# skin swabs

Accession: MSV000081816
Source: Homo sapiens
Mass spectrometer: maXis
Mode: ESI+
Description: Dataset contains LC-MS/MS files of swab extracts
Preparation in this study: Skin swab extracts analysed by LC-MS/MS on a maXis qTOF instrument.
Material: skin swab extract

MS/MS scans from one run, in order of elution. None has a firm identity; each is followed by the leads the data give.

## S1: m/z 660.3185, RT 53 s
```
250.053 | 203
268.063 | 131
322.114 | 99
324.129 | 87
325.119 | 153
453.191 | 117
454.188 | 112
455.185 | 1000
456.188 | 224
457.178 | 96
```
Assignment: Ranked ion formulas (unconfirmed): C31H50NO14+ (score 0.09, explains 97%). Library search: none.

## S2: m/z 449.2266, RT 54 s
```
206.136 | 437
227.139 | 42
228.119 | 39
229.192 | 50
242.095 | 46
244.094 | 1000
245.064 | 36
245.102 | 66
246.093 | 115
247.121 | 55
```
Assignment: Ranked ion formulas (unconfirmed): C23H33N2O7+ (score 0.10, explains 91%). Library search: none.

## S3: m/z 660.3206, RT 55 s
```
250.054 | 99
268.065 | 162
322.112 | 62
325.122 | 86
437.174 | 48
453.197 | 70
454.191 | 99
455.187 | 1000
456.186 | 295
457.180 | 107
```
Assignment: Ranked ion formulas (unconfirmed): C31H50NO14+ (score 0.22, explains 100%). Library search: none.

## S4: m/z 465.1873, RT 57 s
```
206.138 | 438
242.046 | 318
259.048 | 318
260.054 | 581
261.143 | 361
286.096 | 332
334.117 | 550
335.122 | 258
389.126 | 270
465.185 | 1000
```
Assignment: No confident formula. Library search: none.

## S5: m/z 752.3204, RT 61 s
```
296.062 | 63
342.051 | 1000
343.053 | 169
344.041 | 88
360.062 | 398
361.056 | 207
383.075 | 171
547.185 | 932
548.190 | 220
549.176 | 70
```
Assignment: Ranked ion formulas (unconfirmed): C47H46NO8+ (score 0.13, explains 90%). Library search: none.

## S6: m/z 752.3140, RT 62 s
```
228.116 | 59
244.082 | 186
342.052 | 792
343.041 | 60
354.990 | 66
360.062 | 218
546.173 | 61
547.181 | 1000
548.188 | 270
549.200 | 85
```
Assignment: Ranked ion formulas (unconfirmed): C36H50NO16+ (score 0.14, explains 93%). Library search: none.

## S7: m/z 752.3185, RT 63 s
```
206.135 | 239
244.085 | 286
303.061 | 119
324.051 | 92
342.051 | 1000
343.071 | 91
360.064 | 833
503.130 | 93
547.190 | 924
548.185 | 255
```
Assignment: No confident formula. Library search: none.

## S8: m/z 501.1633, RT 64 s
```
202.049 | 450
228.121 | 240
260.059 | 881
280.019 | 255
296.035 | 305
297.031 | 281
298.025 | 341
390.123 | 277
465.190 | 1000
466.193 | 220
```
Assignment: Neutral losses: HCl to 465.190. No confident formula. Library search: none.
